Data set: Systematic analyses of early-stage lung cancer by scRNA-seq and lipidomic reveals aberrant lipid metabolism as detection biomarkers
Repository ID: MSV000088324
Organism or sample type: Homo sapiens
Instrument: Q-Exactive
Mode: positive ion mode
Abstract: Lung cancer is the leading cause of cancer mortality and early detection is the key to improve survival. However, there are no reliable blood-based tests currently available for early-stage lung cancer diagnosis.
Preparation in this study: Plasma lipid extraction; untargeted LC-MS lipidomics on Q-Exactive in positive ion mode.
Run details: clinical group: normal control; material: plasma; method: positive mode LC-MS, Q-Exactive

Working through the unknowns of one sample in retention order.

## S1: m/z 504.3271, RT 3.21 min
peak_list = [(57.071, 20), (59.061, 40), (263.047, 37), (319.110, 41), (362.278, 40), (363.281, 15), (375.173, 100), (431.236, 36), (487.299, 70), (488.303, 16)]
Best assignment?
Small ions: 59.061 C2H7N2+, 57.071 C4H9+.

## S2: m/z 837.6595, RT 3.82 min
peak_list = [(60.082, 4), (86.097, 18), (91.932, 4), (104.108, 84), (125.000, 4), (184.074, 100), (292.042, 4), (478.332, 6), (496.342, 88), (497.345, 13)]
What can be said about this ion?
Small ions: 104.108 C5H14NO+, 86.097 C5H12N+. Often a marker: 104.108 (choline); isomers are possible.

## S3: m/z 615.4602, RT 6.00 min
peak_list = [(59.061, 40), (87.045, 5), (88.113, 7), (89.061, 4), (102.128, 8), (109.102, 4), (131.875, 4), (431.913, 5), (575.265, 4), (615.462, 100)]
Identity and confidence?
Tentative composition C36H64NaO6+. This ion alone may not settle the call.

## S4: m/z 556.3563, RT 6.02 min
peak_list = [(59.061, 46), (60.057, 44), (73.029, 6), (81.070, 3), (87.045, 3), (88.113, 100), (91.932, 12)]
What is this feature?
Small ions: 88.113 C5H14N+, 73.029 C3H5O2+, 59.061 C2H7N2+.

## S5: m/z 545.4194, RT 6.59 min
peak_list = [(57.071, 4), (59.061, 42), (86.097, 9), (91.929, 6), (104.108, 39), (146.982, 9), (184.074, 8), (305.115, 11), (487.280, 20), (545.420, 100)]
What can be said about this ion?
Small ions: 104.108 C5H14NO+, 86.097 C5H12N+, 59.061 C2H7N2+, 57.071 C4H9+. Often a marker: 104.108 (choline); isomers are possible.

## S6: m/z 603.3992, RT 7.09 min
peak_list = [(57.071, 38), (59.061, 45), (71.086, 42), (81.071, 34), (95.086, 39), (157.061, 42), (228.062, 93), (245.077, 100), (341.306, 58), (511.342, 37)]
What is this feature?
Small ions: 95.086 C7H11+, 81.071 C6H9+, 71.086 C5H11+, 59.061 C2H7N2+, 57.071 C4H9+.

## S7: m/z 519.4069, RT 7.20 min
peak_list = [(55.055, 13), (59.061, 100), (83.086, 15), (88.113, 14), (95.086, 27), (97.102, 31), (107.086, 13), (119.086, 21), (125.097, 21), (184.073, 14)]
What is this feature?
Small ions: 119.086 C9H11+, 107.086 C8H11+, 97.102 C7H13+, 95.086 C7H11+, 88.113 C5H14N+, 83.086 C6H11+, 59.061 C2H7N2+, 55.055 C4H7+.

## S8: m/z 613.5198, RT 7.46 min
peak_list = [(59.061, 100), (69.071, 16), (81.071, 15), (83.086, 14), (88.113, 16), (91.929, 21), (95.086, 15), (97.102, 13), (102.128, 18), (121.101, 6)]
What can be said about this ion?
Small ions: 102.128 C6H16N+, 97.102 C7H13+, 95.086 C7H11+, 88.113 C5H14N+, 83.086 C6H11+, 81.071 C6H9+, 69.071 C5H9+, 59.061 C2H7N2+.

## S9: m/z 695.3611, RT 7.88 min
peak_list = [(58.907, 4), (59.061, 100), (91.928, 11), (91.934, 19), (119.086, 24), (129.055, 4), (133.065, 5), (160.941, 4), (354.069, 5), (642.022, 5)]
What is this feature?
Small ions: 119.086 C9H11+, 59.061 C2H7N2+.

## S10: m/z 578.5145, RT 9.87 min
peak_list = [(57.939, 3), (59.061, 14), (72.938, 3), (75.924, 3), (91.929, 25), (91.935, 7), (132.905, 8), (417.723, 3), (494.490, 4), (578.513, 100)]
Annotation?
Tentative composition C34H69NNaO4+. This ion alone may not settle the call.

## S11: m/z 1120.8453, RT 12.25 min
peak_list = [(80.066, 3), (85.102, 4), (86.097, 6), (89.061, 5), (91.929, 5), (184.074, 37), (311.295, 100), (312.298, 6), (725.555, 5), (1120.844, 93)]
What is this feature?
Small ions: 89.061 C4H9O2+, 86.097 C5H12N+.

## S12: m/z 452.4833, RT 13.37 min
peak_list = [(57.071, 5, "C4H9+"), (59.061, 3), (71.086, 2, "C5H11+"), (85.102, 1, "C6H13+"), (88.076, 4, "C4H10NO+"), (89.060, 3), (102.092, 1, "C5H12NO+"), (155.070, 3), (284.295, 12, "C18H38NO+"), (452.484, 100, "precursor")]
Identity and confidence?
Tentative composition C30H62NO+.
Ranked candidates for C30H61NO [M+H]+: 24% N-dodecyloctadecanamide, CCCCCCCCCCCCCCCCCC(=O)NCCCCCCCCCCCC | 11% N-dodecyl-16-methylheptadecanamide, CCCCCCCCCCCCNC(=O)CCCCCCCCCCCCCCC(C)C | 3% CCCCCCCCCCCCCCCCCCCCCCCC(=O)NCCCCCC (in silico) | 62% something else

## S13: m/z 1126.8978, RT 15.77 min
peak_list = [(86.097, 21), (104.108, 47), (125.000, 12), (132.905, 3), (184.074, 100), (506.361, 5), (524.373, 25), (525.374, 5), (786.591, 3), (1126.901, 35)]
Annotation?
Small ions: 104.108 C5H14NO+, 86.097 C5H12N+. Often a marker: 104.108 (choline); isomers are possible.

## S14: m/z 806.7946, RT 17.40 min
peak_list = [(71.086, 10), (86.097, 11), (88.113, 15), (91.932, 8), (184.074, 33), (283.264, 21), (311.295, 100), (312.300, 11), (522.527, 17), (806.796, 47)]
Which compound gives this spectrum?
Small ions: 88.113 C5H14N+, 86.097 C5H12N+, 71.086 C5H11+.
